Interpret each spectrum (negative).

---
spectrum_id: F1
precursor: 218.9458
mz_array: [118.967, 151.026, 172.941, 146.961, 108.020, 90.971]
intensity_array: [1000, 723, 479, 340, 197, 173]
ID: Reads as inorganic or metal-containing ion. RT 148 s. Collision energy 40.

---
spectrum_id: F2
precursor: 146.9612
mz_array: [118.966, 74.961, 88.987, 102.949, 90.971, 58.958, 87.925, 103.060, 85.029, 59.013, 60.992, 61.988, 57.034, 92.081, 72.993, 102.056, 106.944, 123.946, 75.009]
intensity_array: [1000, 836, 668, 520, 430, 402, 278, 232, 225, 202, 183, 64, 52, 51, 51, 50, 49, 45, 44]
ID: Reads as inorganic or metal-containing ion. The spectrum may be mixed. RT 145 s. Collision energy 40.

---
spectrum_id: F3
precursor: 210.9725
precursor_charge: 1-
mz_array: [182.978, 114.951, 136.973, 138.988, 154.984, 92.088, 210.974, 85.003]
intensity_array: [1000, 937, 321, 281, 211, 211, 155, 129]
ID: Reads as inorganic or metal-containing ion. RT 141 s. Collision energy 40.

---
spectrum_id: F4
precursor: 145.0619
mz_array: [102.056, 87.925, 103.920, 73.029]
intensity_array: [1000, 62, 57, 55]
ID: Losses from the precursor: HNCO to 102.056. [M-H]- of C5H10N2O3, probably beta-Ureidoisobutyric acid, CC(CNC(N)=O)C(=O)O. RT 146 s. Collision energy 40.
Ranked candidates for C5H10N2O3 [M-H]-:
0.86 beta-Ureidoisobutyric acid, CC(CNC(N)=O)C(=O)O
0.14 not listed

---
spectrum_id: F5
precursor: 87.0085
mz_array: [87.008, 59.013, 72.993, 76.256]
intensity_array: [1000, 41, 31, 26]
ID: Losses from the precursor: CO to 59.013. Likely formula C3H4O3 ([M-H]-, ion C3H3O3-). RT 145 s. Collision energy 40.
Ranked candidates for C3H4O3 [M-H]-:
0.17 Glycidic acid, O=C(O)C1CO1
0.06 2,3-dihydroxycyclopropan-1-one, O=C1C(O)C1O
0.03 hydroxypyruvaldehyde, O=CC(=O)CO
0.74 not listed

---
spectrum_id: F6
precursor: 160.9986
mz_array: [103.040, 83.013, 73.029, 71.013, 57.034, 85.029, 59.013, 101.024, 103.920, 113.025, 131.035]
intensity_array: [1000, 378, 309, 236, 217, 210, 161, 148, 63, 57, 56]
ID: No annotation. The spectrum may be mixed. RT 141 s. Collision energy 40.

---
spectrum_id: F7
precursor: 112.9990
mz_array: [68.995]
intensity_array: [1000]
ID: Composition C3HN2O3-; not identified further. Much of the strong signal is not assigned to this ion. The spectrum may be mixed. RT 142 s. Collision energy 40.

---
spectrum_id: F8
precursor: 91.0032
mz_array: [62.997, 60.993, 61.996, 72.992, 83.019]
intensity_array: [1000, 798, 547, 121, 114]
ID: Losses from the precursor: H2O to 72.992, CH2O to 60.993. RT 144 s. Collision energy 40.

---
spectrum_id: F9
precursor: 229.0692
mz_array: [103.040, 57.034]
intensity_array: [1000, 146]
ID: No annotation. RT 140 s. Collision energy 40.

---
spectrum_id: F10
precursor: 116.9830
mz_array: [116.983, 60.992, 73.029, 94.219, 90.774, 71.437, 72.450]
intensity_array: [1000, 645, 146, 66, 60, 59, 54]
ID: Likely formula C3H2O5 ([M-H]-, ion C3HO5-). This scan alone may not settle the call. RT 148 s. Collision energy 40.
Ranked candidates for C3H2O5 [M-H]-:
0.29 Mesoxalic acid, O=C(O)C(=O)C(=O)O
0.71 not listed

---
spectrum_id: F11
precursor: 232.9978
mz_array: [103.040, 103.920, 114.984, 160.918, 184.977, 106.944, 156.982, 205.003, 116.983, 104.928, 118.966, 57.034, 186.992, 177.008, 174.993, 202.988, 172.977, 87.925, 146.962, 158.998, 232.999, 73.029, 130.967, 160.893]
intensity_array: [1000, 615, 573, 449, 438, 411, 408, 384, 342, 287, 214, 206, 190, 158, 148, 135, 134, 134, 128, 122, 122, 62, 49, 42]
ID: Reads as inorganic or metal-containing ion. The spectrum may be mixed. RT 141 s. Collision energy 40.

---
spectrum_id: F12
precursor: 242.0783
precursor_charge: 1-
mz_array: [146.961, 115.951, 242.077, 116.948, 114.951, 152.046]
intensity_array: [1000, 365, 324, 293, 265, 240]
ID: Composition C9H12N3O5-; not identified further. This scan alone may not settle the call. Much of the strong signal is not assigned to this ion. RT 142 s. Collision energy 40.

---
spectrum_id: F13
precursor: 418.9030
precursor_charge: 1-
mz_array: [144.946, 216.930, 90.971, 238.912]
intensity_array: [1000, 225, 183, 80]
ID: Reads as inorganic or metal-containing ion. RT 146 s. Collision energy 40.

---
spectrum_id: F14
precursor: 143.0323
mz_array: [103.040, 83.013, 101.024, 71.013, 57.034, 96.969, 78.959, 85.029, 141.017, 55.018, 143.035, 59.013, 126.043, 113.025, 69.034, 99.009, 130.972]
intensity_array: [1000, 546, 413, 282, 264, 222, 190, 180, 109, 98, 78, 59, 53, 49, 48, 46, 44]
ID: Tentative composition C6H7O4-. RT 142 s. Collision energy 40.

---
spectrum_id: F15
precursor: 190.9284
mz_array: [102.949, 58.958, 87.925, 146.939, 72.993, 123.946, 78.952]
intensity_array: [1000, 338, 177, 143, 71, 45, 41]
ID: Reads as inorganic or metal-containing ion. RT 145 s. Collision energy 40.

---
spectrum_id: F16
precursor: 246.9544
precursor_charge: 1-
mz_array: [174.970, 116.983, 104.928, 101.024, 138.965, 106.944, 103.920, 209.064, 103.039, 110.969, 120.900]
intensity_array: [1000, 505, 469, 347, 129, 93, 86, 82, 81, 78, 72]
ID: Reads as inorganic or metal-containing ion. RT 141 s. Collision energy 40.

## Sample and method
Organism or sample type: Canis lupus familiaris
MS platform: Thermo Q Exactive Orbitrap
Study design: Serum metabolomes of diabetic dogs were compared with breed-matched healthy control dogs to test whether they resemble human type 1 diabetes. Untargeted LC-MS was run in positive and negative ion modes.
This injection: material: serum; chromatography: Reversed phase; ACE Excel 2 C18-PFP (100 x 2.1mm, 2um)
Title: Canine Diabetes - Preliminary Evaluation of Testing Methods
